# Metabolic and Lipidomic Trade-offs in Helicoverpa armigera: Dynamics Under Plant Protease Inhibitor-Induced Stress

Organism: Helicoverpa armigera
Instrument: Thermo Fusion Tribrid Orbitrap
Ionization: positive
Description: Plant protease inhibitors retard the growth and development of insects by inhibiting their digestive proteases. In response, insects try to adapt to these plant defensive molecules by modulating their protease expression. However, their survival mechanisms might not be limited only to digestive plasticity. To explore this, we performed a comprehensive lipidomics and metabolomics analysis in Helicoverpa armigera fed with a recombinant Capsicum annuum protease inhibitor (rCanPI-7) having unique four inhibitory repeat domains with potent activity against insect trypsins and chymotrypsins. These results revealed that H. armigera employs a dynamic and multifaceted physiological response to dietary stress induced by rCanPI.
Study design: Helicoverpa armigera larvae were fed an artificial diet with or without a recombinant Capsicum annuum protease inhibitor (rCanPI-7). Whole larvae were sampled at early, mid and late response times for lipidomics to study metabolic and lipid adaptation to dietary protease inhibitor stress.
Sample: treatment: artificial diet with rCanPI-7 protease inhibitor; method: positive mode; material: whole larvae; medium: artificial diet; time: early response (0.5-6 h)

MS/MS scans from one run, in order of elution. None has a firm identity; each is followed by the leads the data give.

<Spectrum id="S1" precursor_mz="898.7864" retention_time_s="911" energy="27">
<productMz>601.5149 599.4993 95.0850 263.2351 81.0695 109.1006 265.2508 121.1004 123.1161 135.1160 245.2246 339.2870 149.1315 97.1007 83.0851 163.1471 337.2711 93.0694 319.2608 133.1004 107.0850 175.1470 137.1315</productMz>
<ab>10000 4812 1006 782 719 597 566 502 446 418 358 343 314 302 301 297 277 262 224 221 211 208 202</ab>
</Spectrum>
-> Ion formula probably C57H104NO6+.
Assigned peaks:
81.0695: C6H9+
95.0850: C7H11+
109.1006: C8H13+
121.1004: C9H13+
123.1161: C9H15+
135.1160: C10H15+
263.2351: C18H31O+
265.2508: C18H33O+
599.4993: C39H67O4+
601.5149: C39H69O4+

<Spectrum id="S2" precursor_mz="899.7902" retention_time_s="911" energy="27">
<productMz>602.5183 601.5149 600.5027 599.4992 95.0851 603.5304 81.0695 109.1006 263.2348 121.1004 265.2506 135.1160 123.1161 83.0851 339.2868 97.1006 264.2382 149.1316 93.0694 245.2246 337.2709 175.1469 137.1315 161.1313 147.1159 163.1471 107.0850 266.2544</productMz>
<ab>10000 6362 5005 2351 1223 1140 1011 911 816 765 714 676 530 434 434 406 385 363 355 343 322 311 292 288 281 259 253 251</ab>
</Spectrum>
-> Composition C57H104NO6+; not identified further. What was isolated is the M+1 isotope of that ion.

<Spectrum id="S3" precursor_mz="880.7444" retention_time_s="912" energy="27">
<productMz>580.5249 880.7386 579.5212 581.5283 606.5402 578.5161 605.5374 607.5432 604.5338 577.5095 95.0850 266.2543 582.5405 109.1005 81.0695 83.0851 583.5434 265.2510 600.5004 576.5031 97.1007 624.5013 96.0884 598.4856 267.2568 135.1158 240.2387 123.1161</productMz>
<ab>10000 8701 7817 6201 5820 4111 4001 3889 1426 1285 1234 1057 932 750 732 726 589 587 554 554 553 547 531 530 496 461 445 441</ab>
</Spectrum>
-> Small ions: 109.1005 C8H13+, 97.1007 C7H13+, 95.0850 C7H11+, 83.0851 C6H11+, 81.0695 C6H9+. The spectrum may be mixed.

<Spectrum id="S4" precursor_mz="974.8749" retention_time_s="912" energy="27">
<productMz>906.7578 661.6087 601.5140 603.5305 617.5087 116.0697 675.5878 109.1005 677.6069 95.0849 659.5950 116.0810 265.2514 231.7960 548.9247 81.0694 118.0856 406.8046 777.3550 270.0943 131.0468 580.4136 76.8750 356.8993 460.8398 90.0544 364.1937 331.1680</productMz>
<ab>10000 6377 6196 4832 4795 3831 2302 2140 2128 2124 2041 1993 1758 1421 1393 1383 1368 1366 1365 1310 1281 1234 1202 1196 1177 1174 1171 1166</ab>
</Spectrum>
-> Small ions: 118.0856 C5H12NO2+, 116.0810 C4H10N3O+, 116.0697 C5H10NO2+, 109.1005 C8H13+, 95.0849 C7H11+, 90.0544 C3H8NO2+, 81.0694 C6H9+.

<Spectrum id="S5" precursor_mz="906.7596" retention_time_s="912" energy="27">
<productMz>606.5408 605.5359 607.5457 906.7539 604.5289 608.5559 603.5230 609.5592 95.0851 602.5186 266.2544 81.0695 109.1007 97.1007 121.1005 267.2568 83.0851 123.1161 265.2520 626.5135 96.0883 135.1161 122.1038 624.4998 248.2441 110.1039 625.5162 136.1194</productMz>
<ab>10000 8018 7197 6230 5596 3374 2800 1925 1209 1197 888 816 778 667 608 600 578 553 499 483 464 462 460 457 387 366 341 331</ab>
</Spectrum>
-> Small ions: 123.1161 C9H15+, 121.1005 C9H13+, 109.1007 C8H13+, 97.1007 C7H13+, 95.0851 C7H11+, 83.0851 C6H11+, 81.0695 C6H9+. The spectrum may be mixed.

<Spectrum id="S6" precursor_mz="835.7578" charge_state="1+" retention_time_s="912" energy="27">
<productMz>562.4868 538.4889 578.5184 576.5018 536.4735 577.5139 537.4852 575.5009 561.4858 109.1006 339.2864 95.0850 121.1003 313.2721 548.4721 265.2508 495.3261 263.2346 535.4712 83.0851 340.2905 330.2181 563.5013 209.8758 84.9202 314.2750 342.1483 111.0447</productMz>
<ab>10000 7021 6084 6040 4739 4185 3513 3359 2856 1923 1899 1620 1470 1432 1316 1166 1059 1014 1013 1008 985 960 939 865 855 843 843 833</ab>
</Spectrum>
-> Ion formula probably C52H100NO6+. What was isolated is the M+1 isotope of that ion.

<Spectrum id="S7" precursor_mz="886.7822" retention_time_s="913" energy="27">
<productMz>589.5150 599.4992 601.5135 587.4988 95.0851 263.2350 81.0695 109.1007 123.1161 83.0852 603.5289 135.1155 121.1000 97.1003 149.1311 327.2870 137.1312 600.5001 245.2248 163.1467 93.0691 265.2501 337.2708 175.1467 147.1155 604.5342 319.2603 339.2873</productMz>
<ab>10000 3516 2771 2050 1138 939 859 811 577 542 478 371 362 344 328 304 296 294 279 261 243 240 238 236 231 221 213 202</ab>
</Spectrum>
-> Ion formula probably C56H104NO6+.
Assigned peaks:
81.0695: C6H9+
83.0852: C6H11+
95.0851: C7H11+
109.1007: C8H13+
123.1161: C9H15+
263.2350: C18H31O+
587.4988: C38H67O4+
589.5150: C38H69O4+
599.4992: C39H67O4+

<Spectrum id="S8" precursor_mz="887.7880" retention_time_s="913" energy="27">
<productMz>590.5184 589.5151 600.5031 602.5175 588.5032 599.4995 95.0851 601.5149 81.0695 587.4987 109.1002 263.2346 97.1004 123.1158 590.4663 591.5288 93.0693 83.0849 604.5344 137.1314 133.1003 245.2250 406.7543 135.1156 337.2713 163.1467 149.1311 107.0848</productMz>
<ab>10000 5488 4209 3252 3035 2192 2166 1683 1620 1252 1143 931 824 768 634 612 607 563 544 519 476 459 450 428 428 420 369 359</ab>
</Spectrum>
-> Composition C56H104NO6+; not identified further. What was isolated is the M+1 isotope of that ion.

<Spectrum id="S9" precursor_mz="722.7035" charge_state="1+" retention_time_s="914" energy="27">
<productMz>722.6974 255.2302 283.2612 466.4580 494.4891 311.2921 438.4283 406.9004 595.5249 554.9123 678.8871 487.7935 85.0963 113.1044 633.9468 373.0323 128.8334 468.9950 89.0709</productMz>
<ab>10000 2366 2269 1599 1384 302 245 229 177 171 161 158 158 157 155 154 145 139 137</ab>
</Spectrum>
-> Ion formula probably C46H92NO4+. Confidence 0.53.
Assigned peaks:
255.2302: C16H31O2+
283.2612: C18H35O2+
311.2921: C20H39O2+
438.4283: C28H56NO2+
466.4580: C30H60NO2+
494.4891: C32H64NO2+
722.6974: precursor

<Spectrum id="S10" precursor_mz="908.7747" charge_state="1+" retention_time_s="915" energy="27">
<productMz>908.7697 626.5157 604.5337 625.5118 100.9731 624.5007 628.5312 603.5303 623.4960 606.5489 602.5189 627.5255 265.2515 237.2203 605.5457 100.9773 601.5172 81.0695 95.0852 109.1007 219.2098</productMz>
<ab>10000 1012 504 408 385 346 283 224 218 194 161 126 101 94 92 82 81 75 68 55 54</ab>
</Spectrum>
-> Composition C57H104NaO6+; not identified further. What was isolated is the M+1 isotope of that ion.

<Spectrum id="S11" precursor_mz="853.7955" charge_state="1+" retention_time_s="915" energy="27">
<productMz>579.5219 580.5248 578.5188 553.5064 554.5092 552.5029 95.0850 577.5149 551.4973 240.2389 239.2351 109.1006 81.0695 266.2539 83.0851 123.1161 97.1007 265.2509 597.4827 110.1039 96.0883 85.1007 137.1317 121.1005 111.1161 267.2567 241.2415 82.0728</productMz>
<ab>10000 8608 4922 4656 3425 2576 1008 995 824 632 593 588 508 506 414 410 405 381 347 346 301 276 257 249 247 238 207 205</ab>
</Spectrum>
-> Composition C52H105N2O6+; not identified further. This ion alone may not settle the call.

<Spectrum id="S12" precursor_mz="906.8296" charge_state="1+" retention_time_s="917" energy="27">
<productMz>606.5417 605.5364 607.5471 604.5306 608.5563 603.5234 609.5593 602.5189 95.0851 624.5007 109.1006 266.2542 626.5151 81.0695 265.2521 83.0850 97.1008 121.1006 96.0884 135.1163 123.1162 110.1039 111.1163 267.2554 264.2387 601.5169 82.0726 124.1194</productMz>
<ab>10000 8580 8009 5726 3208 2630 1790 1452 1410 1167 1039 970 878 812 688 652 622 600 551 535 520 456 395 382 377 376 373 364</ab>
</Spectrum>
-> Ion formula probably C57H110NO6+. What was isolated is the M+2 isotope of that ion. Confidence 0.65.

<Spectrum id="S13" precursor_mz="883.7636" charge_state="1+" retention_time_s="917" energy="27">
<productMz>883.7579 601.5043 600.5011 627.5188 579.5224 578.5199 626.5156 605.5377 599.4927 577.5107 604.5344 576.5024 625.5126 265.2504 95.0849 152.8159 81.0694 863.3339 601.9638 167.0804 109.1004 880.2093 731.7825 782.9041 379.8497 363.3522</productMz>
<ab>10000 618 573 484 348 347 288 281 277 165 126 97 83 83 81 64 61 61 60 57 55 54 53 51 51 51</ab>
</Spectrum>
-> Composition C55H102NaO6+; not identified further. What was isolated is the M+2 isotope of that ion.

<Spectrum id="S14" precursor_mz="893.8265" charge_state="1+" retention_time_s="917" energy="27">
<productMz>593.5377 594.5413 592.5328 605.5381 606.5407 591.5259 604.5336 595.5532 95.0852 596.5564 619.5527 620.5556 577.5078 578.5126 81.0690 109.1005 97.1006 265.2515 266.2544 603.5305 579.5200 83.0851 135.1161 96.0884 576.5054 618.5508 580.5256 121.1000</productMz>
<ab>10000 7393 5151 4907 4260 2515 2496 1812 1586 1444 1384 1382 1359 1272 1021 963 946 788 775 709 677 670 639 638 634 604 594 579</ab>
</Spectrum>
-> Small ions: 135.1161 C10H15+, 121.1000 C9H13+, 109.1005 C8H13+, 97.1006 C7H13+, 95.0852 C7H11+, 83.0851 C6H11+, 81.0690 C6H9+.

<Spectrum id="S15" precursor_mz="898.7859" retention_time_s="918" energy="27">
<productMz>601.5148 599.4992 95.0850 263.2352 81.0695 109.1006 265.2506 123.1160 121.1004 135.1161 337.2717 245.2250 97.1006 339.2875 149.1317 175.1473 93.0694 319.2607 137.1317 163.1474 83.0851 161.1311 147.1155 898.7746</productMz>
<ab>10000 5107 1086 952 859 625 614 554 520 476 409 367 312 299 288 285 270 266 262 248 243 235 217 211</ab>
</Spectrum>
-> Ion formula probably C57H104NO6+.
Assigned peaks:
81.0695: C6H9+
95.0850: C7H11+
109.1006: C8H13+
121.1004: C9H13+
123.1160: C9H15+
135.1161: C10H15+
263.2352: C18H31O+
265.2506: C18H33O+
337.2717: C21H37O3+
599.4992: C39H67O4+
601.5148: C39H69O4+
898.7746: precursor

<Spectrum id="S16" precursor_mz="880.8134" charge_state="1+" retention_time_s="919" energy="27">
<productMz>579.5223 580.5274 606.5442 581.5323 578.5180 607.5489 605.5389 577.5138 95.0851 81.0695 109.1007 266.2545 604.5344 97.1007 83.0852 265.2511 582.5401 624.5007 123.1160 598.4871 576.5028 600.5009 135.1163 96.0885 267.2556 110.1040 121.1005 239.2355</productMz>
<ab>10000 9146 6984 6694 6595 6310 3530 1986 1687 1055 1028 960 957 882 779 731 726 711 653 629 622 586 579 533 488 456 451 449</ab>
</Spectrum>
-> Ion formula probably C55H108NO6+. What was isolated is the M+2 isotope of that ion.

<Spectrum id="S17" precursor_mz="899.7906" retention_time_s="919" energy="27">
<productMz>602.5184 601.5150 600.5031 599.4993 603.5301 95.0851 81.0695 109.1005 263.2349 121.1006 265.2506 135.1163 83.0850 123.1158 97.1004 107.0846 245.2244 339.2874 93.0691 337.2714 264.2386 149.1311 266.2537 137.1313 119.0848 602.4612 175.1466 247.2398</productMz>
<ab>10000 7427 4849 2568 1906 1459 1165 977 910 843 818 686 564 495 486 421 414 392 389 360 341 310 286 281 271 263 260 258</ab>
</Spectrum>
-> Composition C57H104NO6+; not identified further. What was isolated is the M+1 isotope of that ion.

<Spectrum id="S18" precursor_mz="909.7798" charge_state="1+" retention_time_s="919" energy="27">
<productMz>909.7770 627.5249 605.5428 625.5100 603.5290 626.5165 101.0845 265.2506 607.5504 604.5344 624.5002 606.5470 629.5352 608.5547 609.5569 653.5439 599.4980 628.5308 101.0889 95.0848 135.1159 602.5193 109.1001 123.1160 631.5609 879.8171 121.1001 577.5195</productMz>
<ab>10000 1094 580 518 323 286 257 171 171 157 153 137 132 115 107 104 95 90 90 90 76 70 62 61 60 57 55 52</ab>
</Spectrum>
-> Ion formula probably C57H104NaO6+. What was isolated is the M+2 isotope of that ion.

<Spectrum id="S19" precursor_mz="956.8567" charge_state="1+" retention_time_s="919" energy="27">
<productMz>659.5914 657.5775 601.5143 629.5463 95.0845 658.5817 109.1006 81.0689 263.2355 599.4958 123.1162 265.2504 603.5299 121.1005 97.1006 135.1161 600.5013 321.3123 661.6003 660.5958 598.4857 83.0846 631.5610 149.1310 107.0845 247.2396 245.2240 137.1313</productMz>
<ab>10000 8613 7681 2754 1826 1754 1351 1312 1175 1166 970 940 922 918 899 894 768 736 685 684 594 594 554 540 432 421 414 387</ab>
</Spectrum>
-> Ion formula probably C61H112NO6+. What was isolated is the M+2 isotope of that ion. Confidence 0.83.
